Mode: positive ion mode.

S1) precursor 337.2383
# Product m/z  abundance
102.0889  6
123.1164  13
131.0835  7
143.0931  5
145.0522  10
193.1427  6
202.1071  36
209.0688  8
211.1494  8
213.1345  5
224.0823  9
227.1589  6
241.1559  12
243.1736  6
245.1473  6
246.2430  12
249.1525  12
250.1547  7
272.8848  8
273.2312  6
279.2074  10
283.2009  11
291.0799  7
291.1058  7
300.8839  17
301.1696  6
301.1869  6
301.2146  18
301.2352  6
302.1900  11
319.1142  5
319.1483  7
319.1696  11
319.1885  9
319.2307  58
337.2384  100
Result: Tentative composition C20H33O4+. Retention 15.8 min.

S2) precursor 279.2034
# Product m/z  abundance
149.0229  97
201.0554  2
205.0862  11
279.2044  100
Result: Ion formula C14H28N2NaO2+; adduct and structure open. Another ion of the same compound would help confirm this. Retention 15.8 min.

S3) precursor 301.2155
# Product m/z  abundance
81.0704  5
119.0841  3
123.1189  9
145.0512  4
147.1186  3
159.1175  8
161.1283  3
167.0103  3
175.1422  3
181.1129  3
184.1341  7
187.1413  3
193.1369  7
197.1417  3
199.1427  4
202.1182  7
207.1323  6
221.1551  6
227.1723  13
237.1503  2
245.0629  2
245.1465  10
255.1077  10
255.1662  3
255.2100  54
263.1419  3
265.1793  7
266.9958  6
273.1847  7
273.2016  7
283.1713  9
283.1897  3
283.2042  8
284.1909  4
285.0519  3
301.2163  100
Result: Tentative composition C20H29O2+. Retention 15.8 min.

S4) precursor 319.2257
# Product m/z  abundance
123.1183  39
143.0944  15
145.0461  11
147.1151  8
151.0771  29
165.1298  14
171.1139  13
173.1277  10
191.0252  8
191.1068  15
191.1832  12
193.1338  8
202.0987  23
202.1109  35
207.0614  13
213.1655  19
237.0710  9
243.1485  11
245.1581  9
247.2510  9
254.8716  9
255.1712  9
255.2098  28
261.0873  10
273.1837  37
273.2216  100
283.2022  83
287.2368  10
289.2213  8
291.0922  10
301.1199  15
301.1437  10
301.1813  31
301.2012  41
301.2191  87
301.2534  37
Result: Losses from the precursor: CH2O2 to 273.2216, C2H6O to 273.1837, CH2O2 + H2O to 255.2098. Small ions: 123.1183 C9H15+. Retention 15.8 min.

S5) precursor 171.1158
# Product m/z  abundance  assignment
72.0480  2
101.0086  2
107.0928  2
125.0958  1
125.1322  2
127.0585  1
128.0600  7
128.0692  2
129.0705  65  C10H9+ (loss of C3H6)
135.0846  3
135.1129  6
142.0803  1
143.0866  21  C11H11+ (loss of C2H4)
153.0941  5
153.1311  10
153.1718  2
171.1163  100  C13H15+ precursor
Result: Tentative composition C13H15+. Another ion of the same compound would help confirm this. (p = 0.74). Retention 15.8 min.

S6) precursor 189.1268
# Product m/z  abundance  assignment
89.0616  2
101.0955  3  C6H13O+ (loss of C7H4)
105.0411  1
118.9452  5
128.0630  3
129.0716  8  C10H9+ (loss of C3H8O)
130.9717  1
131.0864  6  C10H11+ (loss of C3H6O)
141.0652  1
142.9426  6
142.9966  2
143.0473  1
143.0852  17  C11H11+ (loss of C2H6O)
143.9641  3
144.9950  1
145.1015  8  C11H13+ (loss of C2H4O)
145.1201  1
146.9723  2
147.0641  1
147.0784  5
147.1112  2
147.9470  2
147.9595  2
147.9746  2
153.1222  2
157.0700  3
158.9691  2
160.9558  6
161.0638  2
161.0965  3  C11H13O+ (loss of C2H4)
161.1314  2  C12H17+ (loss of CO)
171.0823  2
171.1161  20  C13H15+ (loss of H2O)
174.0786  3
174.0970  2
189.1279  100  C13H17O+ precursor
Result: Likely formula C13H16O ([M+H]+, ion C13H17O+). (p = 0.82). Retention 15.8 min.

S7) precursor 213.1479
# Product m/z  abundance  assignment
81.0702  1  C6H9+ (loss of C6H12O3)
85.1022  3  C6H13+ (loss of C6H8O3)
107.0917  2
113.0964  5  C7H13O+ (loss of C5H8O2)
133.1052  1
135.1151  4
149.1325  3  C11H17+ (loss of CH2O2 + H2O)
153.1285  15  C10H17O+ (loss of C2H4O2)
167.1425  2  C11H19O+ (loss of CH2O2)
171.1358  4
177.1307  5
195.1037  1
195.1366  7  C12H19O2+ (loss of H2O)
195.1864  1
213.1477  100  C12H21O3+ precursor
Result: Likely formula C12H20O3 ([M+H]+, ion C12H21O3+). (p = 0.87). Retention 15.8 min.
Ranked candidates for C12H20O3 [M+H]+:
- Dihydrojasmonic Acid, CCCCCC1C(=O)CCC1CC(=O)O 0.20
- CCCCCCC(=O)CC1CCC(=O)O1 (in silico) 0.04
- something else 0.76

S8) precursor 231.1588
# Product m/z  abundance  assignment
75.0243  3
85.1020  3
93.0722  4
109.1013  3
113.0971  11  C7H13O+ (loss of C5H10O3)
121.0988  2
128.9505  3
129.0534  10  C6H9O3+ (loss of C6H14O)
135.1170  13  C10H15+ (loss of C2H8O4)
143.9545  3
149.0891  2
149.1280  4
153.1299  27
159.1126  4
167.1431  2
171.1010  7  C9H15O3+ (loss of C3H8O)
171.1345  9
184.9955  3
185.0684  6
185.1321  5
189.9864  5
195.1357  10
195.1474  7
213.0316  3
213.1027  5
213.1494  100  C12H21O3+ (loss of H2O)
222.0739  2
231.1563  8
Result: Tentative composition C12H23O4+. This scan alone may not settle the call. (p = 0.82). Retention 15.8 min.

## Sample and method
Organism: Aspergillus sydowii
MS platform: TripleTOF 5600
Preparation in this study: Cell-free supernatant lyophilized, extracted with cold acetone, resuspended in water:acetonitrile 95:5. Phenyl-Hexyl nanoLC, TripleTOF 5600+ ESI positive, data-dependent acquisition.
Time: 4 days
Method: TripleTOF 5600+ positive, Phenyl-Hexyl nanoLC
Strain: EXF-12860
Treatment: 1 M NaCl (optimal)
Material: culture supernatant
Dataset: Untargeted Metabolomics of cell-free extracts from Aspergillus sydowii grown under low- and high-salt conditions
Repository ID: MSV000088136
